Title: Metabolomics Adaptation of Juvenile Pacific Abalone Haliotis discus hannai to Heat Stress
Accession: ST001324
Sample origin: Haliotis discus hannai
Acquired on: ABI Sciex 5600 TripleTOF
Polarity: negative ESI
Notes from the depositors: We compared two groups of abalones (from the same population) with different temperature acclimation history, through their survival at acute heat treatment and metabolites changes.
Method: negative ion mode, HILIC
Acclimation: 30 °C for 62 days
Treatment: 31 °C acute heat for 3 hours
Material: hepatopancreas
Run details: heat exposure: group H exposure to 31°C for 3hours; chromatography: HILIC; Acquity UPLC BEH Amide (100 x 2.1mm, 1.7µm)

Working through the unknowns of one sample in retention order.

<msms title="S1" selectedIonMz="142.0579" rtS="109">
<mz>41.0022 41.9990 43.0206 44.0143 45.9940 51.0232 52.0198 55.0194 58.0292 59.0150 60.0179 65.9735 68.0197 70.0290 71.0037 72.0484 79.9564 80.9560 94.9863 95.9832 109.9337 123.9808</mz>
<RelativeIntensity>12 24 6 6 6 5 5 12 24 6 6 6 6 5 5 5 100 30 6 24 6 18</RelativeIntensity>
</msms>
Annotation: Small ions: 58.0292 C2H4NO-. No confident formula. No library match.

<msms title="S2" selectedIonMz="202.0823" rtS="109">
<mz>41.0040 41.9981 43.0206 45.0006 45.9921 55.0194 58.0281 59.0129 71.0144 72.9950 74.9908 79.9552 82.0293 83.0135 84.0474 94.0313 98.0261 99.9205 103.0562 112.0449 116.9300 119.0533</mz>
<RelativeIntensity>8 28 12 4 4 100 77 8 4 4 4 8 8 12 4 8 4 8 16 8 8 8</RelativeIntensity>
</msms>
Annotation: Small ions: 59.0129 C2H3O2-, 55.0194 C3H3O-, 43.0206 C2H3O-, 41.0040 C2HO-. No confident formula. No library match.

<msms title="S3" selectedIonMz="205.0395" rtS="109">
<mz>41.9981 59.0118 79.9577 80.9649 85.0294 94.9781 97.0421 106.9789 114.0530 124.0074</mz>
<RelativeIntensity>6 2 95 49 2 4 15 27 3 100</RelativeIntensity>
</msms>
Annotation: Likely formula C5H10N4O3S ([M-H]-, ion C5H9N4O3S-). (p = 0.84).
Assigned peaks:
- 41.9981 CNO-
- 80.9649 HO3S-
- 97.0421 C4H5N2O-
- 124.0074 C2H6NO3S- (loss of C3H3N3)

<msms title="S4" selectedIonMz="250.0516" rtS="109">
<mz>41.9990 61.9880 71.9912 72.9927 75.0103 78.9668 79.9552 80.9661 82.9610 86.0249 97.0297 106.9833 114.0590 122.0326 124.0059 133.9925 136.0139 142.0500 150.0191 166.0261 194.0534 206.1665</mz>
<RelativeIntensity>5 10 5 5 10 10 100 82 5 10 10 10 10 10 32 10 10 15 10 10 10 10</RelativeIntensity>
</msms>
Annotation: Small ions: 86.0249 C3H4NO2-, 75.0103 C2H3O3-. No confident formula. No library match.

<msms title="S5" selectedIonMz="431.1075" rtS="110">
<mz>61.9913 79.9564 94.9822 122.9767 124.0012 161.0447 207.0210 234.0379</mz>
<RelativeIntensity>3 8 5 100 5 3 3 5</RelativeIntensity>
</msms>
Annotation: Candidate ion formulas, none certain: C21H23N2O4S2- (score 0.10, explains 86%). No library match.

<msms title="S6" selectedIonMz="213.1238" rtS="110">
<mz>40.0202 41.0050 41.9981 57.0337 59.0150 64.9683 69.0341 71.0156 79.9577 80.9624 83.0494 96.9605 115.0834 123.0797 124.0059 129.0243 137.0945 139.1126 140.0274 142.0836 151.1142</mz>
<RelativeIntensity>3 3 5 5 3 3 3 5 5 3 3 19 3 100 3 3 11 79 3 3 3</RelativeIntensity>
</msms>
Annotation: Small ions: 57.0337 C3H5O-. Candidate ion formulas, none certain: C10H17N2O3- (score 0.50, explains 69%). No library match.

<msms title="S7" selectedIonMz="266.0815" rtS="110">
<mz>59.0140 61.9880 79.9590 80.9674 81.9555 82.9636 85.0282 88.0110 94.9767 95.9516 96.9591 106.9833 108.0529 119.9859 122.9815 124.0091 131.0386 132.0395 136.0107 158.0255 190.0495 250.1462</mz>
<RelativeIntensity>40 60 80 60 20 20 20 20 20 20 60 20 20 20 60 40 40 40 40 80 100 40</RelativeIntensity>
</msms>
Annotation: Small ions: 59.0140 C2H3O2-. Candidate ion formulas, none certain: C8H16N3O5S- (score 0.09, explains 61%). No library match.

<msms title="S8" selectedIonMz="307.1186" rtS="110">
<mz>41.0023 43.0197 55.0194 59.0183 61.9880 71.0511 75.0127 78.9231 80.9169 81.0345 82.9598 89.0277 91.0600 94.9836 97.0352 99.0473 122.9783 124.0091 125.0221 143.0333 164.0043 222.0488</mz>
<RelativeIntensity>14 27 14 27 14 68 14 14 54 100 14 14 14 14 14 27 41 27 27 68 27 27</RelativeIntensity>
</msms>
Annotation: Ion formula probably C16H19O6-. Much of the strong signal is not assigned to this ion.

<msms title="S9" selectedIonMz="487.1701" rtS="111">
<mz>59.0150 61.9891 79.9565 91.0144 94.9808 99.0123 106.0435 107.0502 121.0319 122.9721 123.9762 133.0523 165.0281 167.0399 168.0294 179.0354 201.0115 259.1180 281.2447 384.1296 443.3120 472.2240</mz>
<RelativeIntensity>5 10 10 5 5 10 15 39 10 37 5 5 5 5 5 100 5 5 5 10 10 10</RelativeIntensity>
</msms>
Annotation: No confident formula. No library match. The spectrum may be mixed.

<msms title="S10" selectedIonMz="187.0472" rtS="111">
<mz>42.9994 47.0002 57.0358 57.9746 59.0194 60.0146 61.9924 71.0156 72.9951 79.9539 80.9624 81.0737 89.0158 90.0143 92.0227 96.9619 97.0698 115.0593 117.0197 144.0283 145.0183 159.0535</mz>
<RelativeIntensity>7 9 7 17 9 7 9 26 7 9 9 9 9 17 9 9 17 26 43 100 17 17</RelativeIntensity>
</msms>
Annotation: Neutral losses: CO to 159.0535. Small ions: 72.9951 C2HO3-, 71.0156 C3H3O2-. No confident formula. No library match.

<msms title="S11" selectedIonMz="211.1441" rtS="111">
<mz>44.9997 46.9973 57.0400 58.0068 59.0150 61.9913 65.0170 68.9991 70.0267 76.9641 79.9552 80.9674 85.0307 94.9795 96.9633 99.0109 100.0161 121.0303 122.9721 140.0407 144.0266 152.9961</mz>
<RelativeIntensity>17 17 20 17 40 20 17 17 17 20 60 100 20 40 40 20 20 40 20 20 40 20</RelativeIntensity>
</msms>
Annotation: Small ions: 59.0150 C2H3O2-. No confident formula. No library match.

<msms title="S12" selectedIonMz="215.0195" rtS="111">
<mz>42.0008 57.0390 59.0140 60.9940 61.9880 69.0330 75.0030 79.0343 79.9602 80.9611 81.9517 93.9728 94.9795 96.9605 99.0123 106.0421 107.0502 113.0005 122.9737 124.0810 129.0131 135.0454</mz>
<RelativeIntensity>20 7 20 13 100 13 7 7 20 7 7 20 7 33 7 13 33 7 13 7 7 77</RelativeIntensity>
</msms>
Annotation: Small ions: 59.0140 C2H3O2-. No confident formula. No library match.

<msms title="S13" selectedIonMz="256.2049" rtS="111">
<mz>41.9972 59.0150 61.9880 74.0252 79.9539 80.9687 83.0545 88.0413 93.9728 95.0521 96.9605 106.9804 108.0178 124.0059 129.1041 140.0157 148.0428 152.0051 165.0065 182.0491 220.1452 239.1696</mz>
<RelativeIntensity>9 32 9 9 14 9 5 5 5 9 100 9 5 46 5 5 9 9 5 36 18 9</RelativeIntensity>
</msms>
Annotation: Small ions: 74.0252 C2H4NO2-, 59.0150 C2H3O2-. No confident formula. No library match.

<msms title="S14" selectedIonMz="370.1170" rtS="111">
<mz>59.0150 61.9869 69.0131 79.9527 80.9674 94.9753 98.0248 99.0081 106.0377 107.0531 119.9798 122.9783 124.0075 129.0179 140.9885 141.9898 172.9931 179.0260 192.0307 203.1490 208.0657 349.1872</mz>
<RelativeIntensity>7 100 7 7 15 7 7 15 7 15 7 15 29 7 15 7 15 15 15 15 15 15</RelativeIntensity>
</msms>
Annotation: Neutral losses: C6H10O5 to 208.0657. Small ions: 59.0150 C2H3O2-. No confident formula. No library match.

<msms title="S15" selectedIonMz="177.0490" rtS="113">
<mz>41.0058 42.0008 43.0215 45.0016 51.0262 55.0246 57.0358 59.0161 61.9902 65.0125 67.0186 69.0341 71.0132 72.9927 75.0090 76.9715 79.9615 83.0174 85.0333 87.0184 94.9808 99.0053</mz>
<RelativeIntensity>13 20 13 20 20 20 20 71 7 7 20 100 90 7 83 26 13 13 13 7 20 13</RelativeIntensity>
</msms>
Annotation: No confident formula. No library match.

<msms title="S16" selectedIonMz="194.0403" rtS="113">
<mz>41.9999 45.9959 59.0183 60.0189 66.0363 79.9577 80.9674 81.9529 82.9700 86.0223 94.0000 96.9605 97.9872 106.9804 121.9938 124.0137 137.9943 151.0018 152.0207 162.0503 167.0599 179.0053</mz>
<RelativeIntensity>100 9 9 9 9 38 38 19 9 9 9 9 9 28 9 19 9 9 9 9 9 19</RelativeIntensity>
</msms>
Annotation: Small ions: 66.0363 C4H4N-. No confident formula. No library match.

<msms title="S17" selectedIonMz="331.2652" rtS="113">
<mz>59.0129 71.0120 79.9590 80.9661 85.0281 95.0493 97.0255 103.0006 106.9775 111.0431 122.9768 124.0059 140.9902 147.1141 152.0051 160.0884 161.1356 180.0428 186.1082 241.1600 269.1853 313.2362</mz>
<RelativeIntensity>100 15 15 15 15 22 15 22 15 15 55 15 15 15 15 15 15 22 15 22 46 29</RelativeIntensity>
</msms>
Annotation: Small ions: 161.1356 C12H17-, 59.0129 C2H3O2-. No confident formula. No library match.

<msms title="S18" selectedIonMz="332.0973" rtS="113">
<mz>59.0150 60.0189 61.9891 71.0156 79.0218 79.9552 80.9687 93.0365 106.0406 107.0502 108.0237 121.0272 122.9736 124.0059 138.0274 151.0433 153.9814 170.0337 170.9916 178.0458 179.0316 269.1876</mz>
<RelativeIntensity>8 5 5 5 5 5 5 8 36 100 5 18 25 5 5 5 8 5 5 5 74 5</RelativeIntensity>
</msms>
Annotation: Small ions: 71.0156 C3H3O2-, 59.0150 C2H3O2-. No confident formula. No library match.

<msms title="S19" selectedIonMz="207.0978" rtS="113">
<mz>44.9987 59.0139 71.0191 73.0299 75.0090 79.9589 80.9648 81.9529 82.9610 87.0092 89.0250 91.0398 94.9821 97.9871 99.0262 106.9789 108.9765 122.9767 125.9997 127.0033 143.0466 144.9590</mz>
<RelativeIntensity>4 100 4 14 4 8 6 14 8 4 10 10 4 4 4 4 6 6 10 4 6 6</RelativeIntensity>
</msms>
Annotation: Small ions: 91.0398 C3H7O3-, 89.0250 C3H5O3-, 73.0299 C3H5O2-, 59.0139 C2H3O2-. Candidate ion formulas, none certain: C7H15N2O5- (score 0.19, explains 38%). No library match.

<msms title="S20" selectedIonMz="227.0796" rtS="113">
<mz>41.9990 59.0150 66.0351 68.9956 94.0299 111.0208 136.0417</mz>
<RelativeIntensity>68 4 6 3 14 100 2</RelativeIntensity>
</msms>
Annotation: Candidate ion formulas, none certain: C13H11N2O2- (score 0.23, explains 84%); C8H11N4O4- (score 0.14, explains 87%). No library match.

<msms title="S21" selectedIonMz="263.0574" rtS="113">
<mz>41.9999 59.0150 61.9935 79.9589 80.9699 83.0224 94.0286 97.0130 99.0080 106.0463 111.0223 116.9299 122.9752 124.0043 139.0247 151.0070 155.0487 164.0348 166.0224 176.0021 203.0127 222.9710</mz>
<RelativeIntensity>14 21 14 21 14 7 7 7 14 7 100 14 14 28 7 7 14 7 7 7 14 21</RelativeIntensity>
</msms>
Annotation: Small ions: 59.0150 C2H3O2-. No confident formula. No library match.

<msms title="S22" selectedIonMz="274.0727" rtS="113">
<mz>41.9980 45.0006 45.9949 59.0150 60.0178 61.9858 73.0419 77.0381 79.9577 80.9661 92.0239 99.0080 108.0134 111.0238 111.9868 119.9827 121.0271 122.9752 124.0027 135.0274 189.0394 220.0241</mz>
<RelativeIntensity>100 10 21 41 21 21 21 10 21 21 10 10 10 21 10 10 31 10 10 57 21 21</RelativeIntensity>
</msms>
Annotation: Small ions: 73.0419 C2H5N2O-, 59.0150 C2H3O2-. No confident formula. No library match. The spectrum may be mixed.
